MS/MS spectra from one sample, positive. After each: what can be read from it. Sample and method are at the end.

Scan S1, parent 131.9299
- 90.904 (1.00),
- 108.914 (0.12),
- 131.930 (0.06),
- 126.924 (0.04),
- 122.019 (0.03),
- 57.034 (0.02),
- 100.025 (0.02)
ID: Reads as iron adduct ion (FeC2H3NCl+). Eluted at 8.2 min.

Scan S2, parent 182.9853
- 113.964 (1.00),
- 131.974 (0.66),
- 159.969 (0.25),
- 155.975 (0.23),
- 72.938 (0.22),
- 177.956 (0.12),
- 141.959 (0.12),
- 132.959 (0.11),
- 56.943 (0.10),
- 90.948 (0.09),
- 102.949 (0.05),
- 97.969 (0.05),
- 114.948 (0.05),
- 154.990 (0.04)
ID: Reads as inorganic or metal-containing ion. Eluted at 8.3 min.

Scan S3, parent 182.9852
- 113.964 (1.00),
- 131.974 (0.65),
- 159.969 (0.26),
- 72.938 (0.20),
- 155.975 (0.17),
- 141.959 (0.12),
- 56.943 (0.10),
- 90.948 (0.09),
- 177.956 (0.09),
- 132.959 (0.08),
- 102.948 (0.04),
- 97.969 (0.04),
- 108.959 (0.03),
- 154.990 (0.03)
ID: Reads as inorganic or metal-containing ion. Eluted at 8.3 min.

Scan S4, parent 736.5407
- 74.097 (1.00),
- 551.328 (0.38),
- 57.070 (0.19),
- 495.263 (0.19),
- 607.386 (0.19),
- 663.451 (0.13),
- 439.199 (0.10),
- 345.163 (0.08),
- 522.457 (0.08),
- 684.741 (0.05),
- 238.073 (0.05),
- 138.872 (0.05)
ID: By mass alone: 74.097 C4H12N+, 57.070 C4H9+. Eluted at 6.7 min.

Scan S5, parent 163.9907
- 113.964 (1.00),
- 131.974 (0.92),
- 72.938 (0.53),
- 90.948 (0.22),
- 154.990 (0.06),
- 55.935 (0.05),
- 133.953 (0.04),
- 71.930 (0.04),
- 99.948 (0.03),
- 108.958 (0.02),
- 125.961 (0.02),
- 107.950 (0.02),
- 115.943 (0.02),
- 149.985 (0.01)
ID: Reads as inorganic or metal-containing ion. Eluted at 8.2 min.

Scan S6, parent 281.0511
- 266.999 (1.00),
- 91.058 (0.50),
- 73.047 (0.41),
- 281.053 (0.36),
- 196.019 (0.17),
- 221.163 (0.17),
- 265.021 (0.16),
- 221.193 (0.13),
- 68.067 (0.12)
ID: Reads as siloxane background ion. Eluted at 8.2 min.

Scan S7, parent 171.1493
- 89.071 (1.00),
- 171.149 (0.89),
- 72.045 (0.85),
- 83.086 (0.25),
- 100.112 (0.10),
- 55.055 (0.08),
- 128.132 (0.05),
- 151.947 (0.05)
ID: Fragments: 89.071 C3H9N2O+, 72.045 C3H6NO+. Likely formula C9H18N2O ([M+H]+, ion C9H19N2O+). Eluted at 7.1 min.
Chance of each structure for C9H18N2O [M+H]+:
  3-Cyclohexyl-1,1-dimethylurea, CN(C)C(=O)NC1CCCCC1, p=28%
  not listed, p=72%

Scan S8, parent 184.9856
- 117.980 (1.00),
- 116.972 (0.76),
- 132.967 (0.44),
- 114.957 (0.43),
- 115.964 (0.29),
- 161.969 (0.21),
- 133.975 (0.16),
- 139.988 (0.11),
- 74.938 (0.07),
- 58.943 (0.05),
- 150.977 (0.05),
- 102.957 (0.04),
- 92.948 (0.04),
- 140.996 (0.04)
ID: Reads as inorganic or metal-containing ion. Eluted at 8.1 min.

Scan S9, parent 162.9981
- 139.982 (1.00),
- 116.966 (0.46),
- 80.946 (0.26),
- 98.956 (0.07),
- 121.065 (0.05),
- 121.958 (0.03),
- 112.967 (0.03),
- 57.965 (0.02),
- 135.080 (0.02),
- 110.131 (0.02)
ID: Reads as inorganic or metal-containing ion. Eluted at 8.3 min.

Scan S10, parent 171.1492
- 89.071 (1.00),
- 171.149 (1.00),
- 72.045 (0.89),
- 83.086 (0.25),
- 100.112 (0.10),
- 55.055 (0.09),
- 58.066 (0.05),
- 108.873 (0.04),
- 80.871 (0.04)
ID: Likely formula C9H18N2O ([M+H]+, ion C9H19N2O+). Eluted at 6.4 min.
Chance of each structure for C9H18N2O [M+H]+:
  3-Cyclohexyl-1,1-dimethylurea, CN(C)C(=O)NC1CCCCC1, p=28%
  not listed, p=72%

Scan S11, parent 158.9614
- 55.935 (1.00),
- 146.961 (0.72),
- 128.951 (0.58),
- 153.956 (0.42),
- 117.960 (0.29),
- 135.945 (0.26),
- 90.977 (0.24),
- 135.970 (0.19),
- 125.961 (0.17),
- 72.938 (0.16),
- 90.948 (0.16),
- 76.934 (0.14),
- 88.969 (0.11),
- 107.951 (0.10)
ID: Reads as inorganic or metal-containing ion. Eluted at 8.2 min.

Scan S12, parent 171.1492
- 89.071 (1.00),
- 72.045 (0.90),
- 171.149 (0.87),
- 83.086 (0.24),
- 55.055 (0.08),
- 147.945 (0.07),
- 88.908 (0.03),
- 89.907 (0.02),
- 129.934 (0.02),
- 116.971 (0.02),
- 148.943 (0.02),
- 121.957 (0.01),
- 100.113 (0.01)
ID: Likely formula C9H18N2O ([M+H]+, ion C9H19N2O+). Eluted at 8.2 min.
Chance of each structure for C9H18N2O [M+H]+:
  3-Cyclohexyl-1,1-dimethylurea, CN(C)C(=O)NC1CCCCC1, p=28%
  not listed, p=72%

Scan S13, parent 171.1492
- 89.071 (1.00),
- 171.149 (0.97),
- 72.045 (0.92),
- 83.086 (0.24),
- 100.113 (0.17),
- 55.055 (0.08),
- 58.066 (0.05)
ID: Main product ions: 89.071 C3H9N2O+, 83.086 C6H11+, 72.045 C3H6NO+. Likely formula C9H18N2O ([M+H]+, ion C9H19N2O+). Eluted at 6.3 min.
Chance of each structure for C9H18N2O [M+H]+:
  3-Cyclohexyl-1,1-dimethylurea, CN(C)C(=O)NC1CCCCC1, p=28%
  not listed, p=72%

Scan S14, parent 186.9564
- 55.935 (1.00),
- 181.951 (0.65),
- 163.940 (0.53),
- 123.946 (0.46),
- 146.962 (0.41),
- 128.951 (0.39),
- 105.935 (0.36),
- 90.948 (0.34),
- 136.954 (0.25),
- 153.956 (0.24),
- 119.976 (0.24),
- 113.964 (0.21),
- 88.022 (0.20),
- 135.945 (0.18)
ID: Reads as inorganic or metal-containing ion. Eluted at 8.3 min.

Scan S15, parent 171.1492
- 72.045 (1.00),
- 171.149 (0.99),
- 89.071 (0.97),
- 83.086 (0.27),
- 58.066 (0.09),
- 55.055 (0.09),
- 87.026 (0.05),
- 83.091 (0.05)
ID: Main product ions: 89.071 C3H9N2O+, 83.086 C6H11+, 72.045 C3H6NO+. Likely formula C9H18N2O ([M+H]+, ion C9H19N2O+). Eluted at 7.8 min.
Chance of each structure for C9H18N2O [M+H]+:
  3-Cyclohexyl-1,1-dimethylurea, CN(C)C(=O)NC1CCCCC1, p=28%
  not listed, p=72%

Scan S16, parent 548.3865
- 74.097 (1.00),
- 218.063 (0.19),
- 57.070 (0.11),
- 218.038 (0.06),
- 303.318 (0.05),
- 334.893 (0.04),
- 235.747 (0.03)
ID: By mass alone: 74.097 C4H12N+, 57.070 C4H9+. Eluted at 6.3 min.

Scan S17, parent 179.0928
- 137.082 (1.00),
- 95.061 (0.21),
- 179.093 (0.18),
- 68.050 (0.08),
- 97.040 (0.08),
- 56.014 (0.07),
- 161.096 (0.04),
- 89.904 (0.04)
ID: Fragments: 137.082 C6H9N4+, 97.040 C4H5N2O+, 95.061 C5H7N2+, 68.050 C4H6N+, 56.014 C2H2NO+. Likely formula C8H10N4O ([M+H]+, ion C8H11N4O+). Eluted at 7.0 min.

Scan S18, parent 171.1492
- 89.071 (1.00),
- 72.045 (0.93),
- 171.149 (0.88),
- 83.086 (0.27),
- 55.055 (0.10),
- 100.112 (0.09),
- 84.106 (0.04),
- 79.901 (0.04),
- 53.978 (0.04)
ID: Likely formula C9H18N2O ([M+H]+, ion C9H19N2O+). Eluted at 6.8 min.
Chance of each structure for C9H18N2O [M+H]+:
  3-Cyclohexyl-1,1-dimethylurea, CN(C)C(=O)NC1CCCCC1, p=28%
  not listed, p=72%

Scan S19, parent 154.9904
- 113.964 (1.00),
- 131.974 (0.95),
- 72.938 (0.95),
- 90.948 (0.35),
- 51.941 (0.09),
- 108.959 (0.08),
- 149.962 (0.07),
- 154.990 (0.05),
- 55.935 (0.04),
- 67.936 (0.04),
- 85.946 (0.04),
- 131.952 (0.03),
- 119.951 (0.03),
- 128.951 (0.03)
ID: Reads as inorganic or metal-containing ion. Eluted at 8.2 min.

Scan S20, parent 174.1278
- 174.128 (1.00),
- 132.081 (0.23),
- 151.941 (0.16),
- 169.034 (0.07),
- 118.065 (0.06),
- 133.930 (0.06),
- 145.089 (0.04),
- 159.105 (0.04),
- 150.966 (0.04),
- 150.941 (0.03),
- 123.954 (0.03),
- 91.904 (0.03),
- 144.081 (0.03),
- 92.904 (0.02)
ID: Assigned ions: 144.081 C10H10N+, 132.081 C9H10N+, 118.065 C8H8N+. Likely 2,2,4-Trimethyl-1,2-dihydroquinoline, CC1=CC(C)(C)Nc2ccccc21 (C12H15N, [M+H]+). Eluted at 8.1 min.

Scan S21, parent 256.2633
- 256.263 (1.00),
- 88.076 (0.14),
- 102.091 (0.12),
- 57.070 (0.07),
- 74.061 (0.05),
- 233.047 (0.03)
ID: Tentatively Palmitamide, CCCCCCCCCCCCCCCC(N)=O or a related isomer (C16H33NO, [M+H]+). Eluted at 6.3 min.
Chance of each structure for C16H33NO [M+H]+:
  Palmitamide, CCCCCCCCCCCCCCCC(N)=O, p=48%
  not listed, p=52%

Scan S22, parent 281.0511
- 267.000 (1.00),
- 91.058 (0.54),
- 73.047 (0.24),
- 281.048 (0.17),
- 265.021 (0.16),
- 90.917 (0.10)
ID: Reads as siloxane background ion. Eluted at 8.3 min.

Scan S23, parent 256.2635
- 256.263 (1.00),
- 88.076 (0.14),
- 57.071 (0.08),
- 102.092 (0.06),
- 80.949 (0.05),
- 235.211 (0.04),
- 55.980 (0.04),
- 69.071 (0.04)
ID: [M+H]+ of C16H33NO; probably Palmitamide, CCCCCCCCCCCCCCCC(N)=O or a near isomer. Class: Fatty Acyls. Eluted at 6.7 min.
Chance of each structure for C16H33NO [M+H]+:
  Palmitamide, CCCCCCCCCCCCCCCC(N)=O, p=83%
  not listed, p=17%

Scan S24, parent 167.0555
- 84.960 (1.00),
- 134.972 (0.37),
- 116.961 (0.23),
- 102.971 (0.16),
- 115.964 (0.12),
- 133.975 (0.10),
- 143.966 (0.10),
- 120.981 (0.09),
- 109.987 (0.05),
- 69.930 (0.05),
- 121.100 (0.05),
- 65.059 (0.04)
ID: Reads as inorganic or metal-containing ion. Eluted at 8.2 min.

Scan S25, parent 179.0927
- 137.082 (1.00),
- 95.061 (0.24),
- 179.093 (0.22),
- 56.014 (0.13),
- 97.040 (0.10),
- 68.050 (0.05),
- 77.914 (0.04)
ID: Likely formula C8H10N4O ([M+H]+, ion C8H11N4O+). Eluted at 7.7 min.

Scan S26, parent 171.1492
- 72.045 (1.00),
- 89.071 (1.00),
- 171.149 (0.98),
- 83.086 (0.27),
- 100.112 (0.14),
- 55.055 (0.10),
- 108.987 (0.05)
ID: Fragment formulas: 100.112 C6H14N+, 89.071 C3H9N2O+, 83.086 C6H11+, 72.045 C3H6NO+, 55.055 C4H7+. Likely formula C9H18N2O ([M+H]+, ion C9H19N2O+). Eluted at 6.7 min.
Chance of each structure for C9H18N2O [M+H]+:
  3-Cyclohexyl-1,1-dimethylurea, CN(C)C(=O)NC1CCCCC1, p=28%
  not listed, p=72%

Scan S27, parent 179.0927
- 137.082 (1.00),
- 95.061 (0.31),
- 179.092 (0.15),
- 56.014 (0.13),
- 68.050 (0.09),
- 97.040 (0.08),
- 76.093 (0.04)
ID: Likely formula C8H10N4O ([M+H]+, ion C8H11N4O+). Eluted at 7.6 min.

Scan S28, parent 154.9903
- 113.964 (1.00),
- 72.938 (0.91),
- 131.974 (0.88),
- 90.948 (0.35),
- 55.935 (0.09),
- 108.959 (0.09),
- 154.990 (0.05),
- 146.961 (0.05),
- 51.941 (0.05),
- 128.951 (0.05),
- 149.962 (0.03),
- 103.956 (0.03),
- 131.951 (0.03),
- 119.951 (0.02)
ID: Reads as inorganic or metal-containing ion. Eluted at 8.3 min.

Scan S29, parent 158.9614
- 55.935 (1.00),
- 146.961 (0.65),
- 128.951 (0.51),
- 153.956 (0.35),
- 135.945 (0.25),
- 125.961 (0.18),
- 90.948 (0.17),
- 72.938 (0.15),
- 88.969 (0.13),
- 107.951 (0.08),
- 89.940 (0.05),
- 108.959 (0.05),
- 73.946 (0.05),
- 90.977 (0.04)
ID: Reads as inorganic or metal-containing ion. Eluted at 8.3 min.

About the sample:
Sample origin: Escherichia coli
Instrument: Q Exactive HF
Run details: treatment: incubated with E. coli CutA; genotype: wild type; extract: ethyl acetate, resuspended in 50% methanol; material: cell extract; strain: BW25113
Title: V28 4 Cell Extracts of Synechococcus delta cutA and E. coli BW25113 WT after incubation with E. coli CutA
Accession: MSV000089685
